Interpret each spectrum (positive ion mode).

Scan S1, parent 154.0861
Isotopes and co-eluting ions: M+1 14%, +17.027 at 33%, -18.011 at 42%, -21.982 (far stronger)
strong (>30%): 43.4919 58.0681 108.0808 [C7H10N+ loss of CH2O2] 154.0864 [precursor]
What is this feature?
The ion is C8H12NO2+. A better scan would help confirm this. Eluted at 1047 s. Collision energy 50.

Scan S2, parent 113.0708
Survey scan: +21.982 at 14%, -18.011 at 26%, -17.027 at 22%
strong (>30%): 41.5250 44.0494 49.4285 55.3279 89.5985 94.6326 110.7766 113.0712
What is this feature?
The ion is C5H9N2O+. A better scan would help confirm this. Some main peaks are unassigned, so the spectrum may be mixed. Eluted at 1047 s. Collision energy 50.

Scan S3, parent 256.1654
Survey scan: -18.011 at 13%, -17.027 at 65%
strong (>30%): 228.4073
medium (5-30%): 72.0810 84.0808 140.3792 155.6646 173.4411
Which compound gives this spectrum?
C12H22N3O3+; most likely C12H21N3O3 as [M+H]+. No structure assigned. Some main peaks are unassigned, so the spectrum may be mixed. Eluted at 1047 s. Collision energy 50.

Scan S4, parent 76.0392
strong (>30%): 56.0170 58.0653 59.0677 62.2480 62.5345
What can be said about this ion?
Tentative composition C2H6NO2+. Some main peaks are unassigned, so the spectrum may be mixed. Eluted at 1047 s. Collision energy 50.

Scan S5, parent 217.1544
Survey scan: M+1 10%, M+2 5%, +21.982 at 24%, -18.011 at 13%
strong (>30%): 70.0652 [C4H8N+] 72.0807 [C4H10N+]
medium (5-30%): 55.0542 [C4H7+]
What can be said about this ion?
C10H21N2O3+; most likely C10H20N2O3 as [M+H]+. No structure assigned. Likely class: Carboxylic acids and derivatives. Eluted at 1047 s. Collision energy 50.
Chance of each structure for C10H20N2O3 [M+H]+: Valylvaline, CC(C)C(N)C(=O)NC(C(=O)O)C(C)C (0.15); none of these (0.85)

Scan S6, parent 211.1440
strong (>30%): 70.0650 [C4H8N+] 84.0806 [C5H10N+] 98.0596 [C5H8NO+]
medium (5-30%): 56.0493 [C3H6N+] 72.0807 [C4H10N+] 86.0963 [C5H12N+] 111.0557 [C5H7N2O+] 136.0763 [C8H10NO+ loss of C3H9NO] 211.1443 [precursor]
Best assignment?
C11H19N2O2+; most likely C11H18N2O2 as [M+H]+. No structure assigned. The spectrum may be mixed. Eluted at 1048 s. Collision energy 50.
Chance of each structure for C11H18N2O2 [M+H]+: Cyclo(proline-leucine), CC(C)CC1NC(=O)C2CCCN2C1=O (0.16); CC(C)C1C(=O)N2CCCC2C(=O)N1C (0.10); none of these (0.74)

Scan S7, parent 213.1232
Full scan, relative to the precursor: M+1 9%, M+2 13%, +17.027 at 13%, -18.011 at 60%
strong (>30%): 56.0401 58.0650 [C3H8N+] 84.0444 [C4H6NO+] 139.1237 [C8H15N2+ loss of C2H2O3] 189.1524
Which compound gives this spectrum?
Tentative composition C10H17N2O3+. Eluted at 1048 s. Collision energy 50.

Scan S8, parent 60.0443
strong (>30%): 43.0178 [C2H3O+ loss of NH3] 60.0443 [precursor]
medium (5-30%): 42.0338 [C2H4N+ loss of H2O]
weak (<5%): 45.2241
Annotation?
[M+H]+ of C2H5NO, probably Acetamide, CC(N)=O. Likely class: Carboximidic acids and derivatives. Eluted at 1048 s. Collision energy 50.
Chance of each structure for C2H5NO [M+H]+: Acetamide, CC(N)=O (0.81); none of these (0.19)

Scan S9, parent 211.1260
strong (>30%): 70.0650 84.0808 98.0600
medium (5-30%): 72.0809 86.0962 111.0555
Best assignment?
By mass alone: 86.0962 C5H12N+, 84.0808 C5H10N+, 72.0809 C4H10N+, 70.0650 C4H8N+. The spectrum may be mixed. Eluted at 1048 s. Collision energy 50.

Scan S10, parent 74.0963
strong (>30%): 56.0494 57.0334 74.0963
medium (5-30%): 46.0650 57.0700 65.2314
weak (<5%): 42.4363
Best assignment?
Tentative composition C4H12N+. The spectrum may be mixed. Eluted at 1048 s. Collision energy 50.

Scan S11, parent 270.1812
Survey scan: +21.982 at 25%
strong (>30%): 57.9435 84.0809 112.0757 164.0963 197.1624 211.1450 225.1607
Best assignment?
The ion is C13H24N3O3+. A better scan would help confirm this. Eluted at 1048 s. Collision energy 50.

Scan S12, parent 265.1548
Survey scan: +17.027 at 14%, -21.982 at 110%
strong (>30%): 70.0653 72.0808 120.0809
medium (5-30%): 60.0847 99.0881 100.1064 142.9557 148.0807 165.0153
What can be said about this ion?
By mass alone: 120.0809 C8H10N+, 72.0808 C4H10N+, 70.0653 C4H8N+. Eluted at 1048 s. Collision energy 50.

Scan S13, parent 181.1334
strong (>30%): 70.0651 [C4H8N+] 153.1385 [C9H17N2+ loss of CO]
medium (5-30%): 135.0590 163.0616
Annotation?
C10H17N2O+; most likely C10H16N2O as [M+H]+. No structure assigned. Eluted at 1049 s. Collision energy 50.
Chance of each structure for C10H16N2O [M+H]+: 2-(3,4-dihydro-2H-pyrrol-4-yl)piperidine-1-carbaldehyde, O=CN1CCCCC1C1C=NCC1 (0.08); Smipine, O=CN1CCCCC1C1=NCCC1 (0.07); none of these (0.85)

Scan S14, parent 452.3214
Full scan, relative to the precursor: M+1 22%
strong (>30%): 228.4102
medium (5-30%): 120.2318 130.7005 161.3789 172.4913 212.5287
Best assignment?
Tentative composition C22H46NO8+. A better scan would help confirm this. Some main peaks are unassigned, so the spectrum may be mixed. Eluted at 1049 s. Collision energy 50.

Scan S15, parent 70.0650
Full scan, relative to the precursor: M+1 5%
strong (>30%): 70.0651 [precursor]
weak (<5%): 43.0541 [C3H7+ loss of HCN] 68.0496
What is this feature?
The ion is C4H8N+. Eluted at 1050 s. Collision energy 50.

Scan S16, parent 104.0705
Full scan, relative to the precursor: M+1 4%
strong (>30%): 56.0494 [C3H6N+ loss of CH4O2] 61.0106
medium (5-30%): 58.0651 [C3H8N+ loss of CH2O2] 104.0707 [precursor]
weak (<5%): 55.9687 57.0334 74.0600 86.0600
Annotation?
C4H10NO2+; most likely C4H9NO2 as [M+H]+. No structure assigned. Eluted at 1050 s. Collision energy 50.
Chance of each structure for C4H9NO2 [M+H]+: (3-aminooxetan-3-yl)methanol, NC1(CO)COC1 (0.11); none of these (0.89)

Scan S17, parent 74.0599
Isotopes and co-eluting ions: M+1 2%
strong (>30%): 56.0494 [C3H6N+ loss of H2O] 57.0335 [C3H5O+ loss of NH3] 74.0600 [precursor]
Annotation?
C3H8NO+; most likely C3H7NO as [M+H]+. No structure assigned. Eluted at 1050 s. Collision energy 50.
Chance of each structure for C3H7NO [M+H]+: Aminoacetone, CC(=O)CN (0.39); Propanamide, CCC(N)=O (0.09); 2-aminoprop-2-en-1-ol, C=C(N)CO (0.03); none of these (0.49)

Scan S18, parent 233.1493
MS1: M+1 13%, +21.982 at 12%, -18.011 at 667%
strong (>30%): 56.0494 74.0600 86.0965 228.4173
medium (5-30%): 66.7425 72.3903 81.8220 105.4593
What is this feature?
C10H21N2O4+; most likely C10H20N2O4 as [M+H]+. No structure assigned. Some main peaks are unassigned, so the spectrum may be mixed. Eluted at 1050 s. Collision energy 50.

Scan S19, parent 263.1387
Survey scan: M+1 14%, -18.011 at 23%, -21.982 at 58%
strong (>30%): 70.0650 [C4H8N+]
medium (5-30%): 86.0962 [C5H12N+] 228.3947 228.4250
weak (<5%): 81.7011
Identity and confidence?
C14H19N2O3+; most likely C14H18N2O3 as [M+H]+. No structure assigned. Eluted at 1051 s. Collision energy 50.
Chance of each structure for C14H18N2O3 [M+H]+: Prolylyphenylalanine, O=C(O)C(Cc1ccccc1)NC(=O)C1CCCN1 (0.30); none of these (0.70)

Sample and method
Organism: Escherichia coli
Acquired on: Thermo Orbitrap Exploris 240
Material: culture supernatant
Time: 2 h
Dose: 4x MIC
Strain: clinical isolate
Study: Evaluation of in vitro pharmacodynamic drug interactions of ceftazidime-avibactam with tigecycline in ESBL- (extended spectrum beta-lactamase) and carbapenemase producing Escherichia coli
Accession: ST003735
